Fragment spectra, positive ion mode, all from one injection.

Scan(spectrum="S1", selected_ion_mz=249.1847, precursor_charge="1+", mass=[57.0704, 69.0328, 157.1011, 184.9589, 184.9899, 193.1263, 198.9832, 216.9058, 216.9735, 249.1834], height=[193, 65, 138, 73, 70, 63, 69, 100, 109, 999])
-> Ion formula probably C14H26NaO2+. This ion alone may not settle the call. RT = 842 s

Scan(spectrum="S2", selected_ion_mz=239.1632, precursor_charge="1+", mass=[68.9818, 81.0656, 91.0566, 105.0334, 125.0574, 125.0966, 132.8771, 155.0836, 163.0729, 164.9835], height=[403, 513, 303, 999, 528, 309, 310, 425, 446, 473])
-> Ion formula probably C14H23O3+. This spectrum alone may not be enough to confirm it. Some main peaks are unassigned, so the spectrum may be mixed. RT = 854 s

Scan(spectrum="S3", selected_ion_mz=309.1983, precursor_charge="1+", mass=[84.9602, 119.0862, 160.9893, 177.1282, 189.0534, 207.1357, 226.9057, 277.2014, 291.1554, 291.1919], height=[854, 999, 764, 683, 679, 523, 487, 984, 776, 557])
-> No formula scored well. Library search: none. RT = 856 s

Scan(spectrum="S4", selected_ion_mz=281.1404, precursor_charge="1+", mass=[61.0274, 69.0333, 81.0315, 83.0514, 85.0291, 85.0989, 105.0728, 107.0862, 135.0816, 198.0156], height=[239, 197, 146, 222, 143, 188, 133, 710, 999, 245], annotation=["C2H5O2+", "C4H5O+", "", "", "C4H5O2+", "", "", "C8H11+", "C9H11O+", ""])
-> C15H21O5+; most likely C15H20O5 as [M+H]+. No structure assigned. RT = 866 s

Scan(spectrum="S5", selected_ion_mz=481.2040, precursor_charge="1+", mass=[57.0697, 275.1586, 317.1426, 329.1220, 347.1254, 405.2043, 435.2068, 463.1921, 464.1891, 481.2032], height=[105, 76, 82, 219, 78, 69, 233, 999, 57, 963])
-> Neutral losses: H2O to 463.1921. No formula scored well. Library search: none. RT = 867 s

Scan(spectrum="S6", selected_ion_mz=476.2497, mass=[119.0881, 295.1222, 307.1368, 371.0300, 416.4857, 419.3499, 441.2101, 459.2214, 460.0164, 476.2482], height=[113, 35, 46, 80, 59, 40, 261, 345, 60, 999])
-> Neutral losses: NH3 to 459.2214, H2O + NH3 to 441.2101. Ranked ion formulas (unconfirmed): C26H38NO5S+ 0.24. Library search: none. RT = 868 s

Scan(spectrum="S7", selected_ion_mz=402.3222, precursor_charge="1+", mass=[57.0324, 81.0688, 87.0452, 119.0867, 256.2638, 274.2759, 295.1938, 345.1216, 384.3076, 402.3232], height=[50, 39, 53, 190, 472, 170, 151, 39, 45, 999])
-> Neutral losses: C6H10O4 to 256.2638. No formula scored well. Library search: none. RT = 875 s

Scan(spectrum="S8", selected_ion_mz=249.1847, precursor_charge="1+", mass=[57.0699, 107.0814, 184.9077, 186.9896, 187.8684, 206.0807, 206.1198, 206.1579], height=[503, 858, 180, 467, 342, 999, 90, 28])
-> No formula scored well. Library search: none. RT = 881 s

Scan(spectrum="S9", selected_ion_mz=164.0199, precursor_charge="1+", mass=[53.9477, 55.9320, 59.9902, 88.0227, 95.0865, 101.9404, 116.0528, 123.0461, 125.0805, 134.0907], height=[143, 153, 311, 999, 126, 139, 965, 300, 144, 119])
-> Ranked ion formulas (unconfirmed): C5H10NOS2+ 0.25. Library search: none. RT = 882 s

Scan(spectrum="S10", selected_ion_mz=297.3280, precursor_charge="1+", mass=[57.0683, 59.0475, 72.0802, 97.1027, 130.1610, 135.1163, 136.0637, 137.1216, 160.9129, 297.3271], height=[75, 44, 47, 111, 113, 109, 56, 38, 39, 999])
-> No formula scored well. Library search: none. RT = 884 s

Scan(spectrum="S11", selected_ion_mz=226.2179, mass=[85.1028, 135.1175, 153.1285, 191.1225, 191.1808, 194.9367, 207.9816, 208.2083, 209.1904, 226.2152], height=[161, 399, 281, 116, 999, 255, 215, 316, 329, 242], annotation=["", "", "C10H17O+", "", "C14H23+", "", "", "", "C14H25O+", "C14H28NO+ precursor"])
-> Ion formula probably C14H28NO+. RT = 885 s

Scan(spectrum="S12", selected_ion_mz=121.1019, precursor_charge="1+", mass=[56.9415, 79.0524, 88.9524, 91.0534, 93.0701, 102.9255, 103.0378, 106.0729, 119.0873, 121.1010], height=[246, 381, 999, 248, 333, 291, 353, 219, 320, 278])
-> Ion formula probably C9H13+. Some main peaks are unassigned, so the spectrum may be mixed. RT = 885 s

Scan(spectrum="S13", selected_ion_mz=317.1740, precursor_charge="1+", mass=[57.0689, 83.0833, 112.9889, 135.1186, 178.9948, 239.1472, 261.1110, 267.1382, 281.2628, 317.1741], height=[116, 62, 60, 60, 76, 117, 999, 79, 67, 987], annotation=["C4H9+", "", "", "", "", "", "C13H18NaO4+", "", "", "C17H26NaO4+ precursor"])
-> Ion formula probably C17H26NaO4+. RT = 889 s

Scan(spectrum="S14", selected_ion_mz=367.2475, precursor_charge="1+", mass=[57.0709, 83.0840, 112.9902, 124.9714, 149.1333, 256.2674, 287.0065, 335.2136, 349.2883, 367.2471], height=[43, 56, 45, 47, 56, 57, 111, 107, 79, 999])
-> No formula scored well. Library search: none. RT = 891 s

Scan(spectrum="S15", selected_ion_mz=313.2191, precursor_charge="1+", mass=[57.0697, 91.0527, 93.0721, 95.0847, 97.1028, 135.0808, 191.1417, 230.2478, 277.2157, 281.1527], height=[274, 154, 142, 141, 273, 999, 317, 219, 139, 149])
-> Ranked ion formulas (unconfirmed): C21H29O2+ 0.24. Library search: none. RT = 891 s

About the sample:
Source: Mus musculus
Mass spectrometer: 6545 Q-TOF LC/MS
Extract: chloroform-methanol-water (1:3:1)
Health: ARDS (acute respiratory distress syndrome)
Material: bronchoalveolar lavage fluid
Latitude and longitude as deposited: 40.00 N, 83.02 W
Treatment: sham
Data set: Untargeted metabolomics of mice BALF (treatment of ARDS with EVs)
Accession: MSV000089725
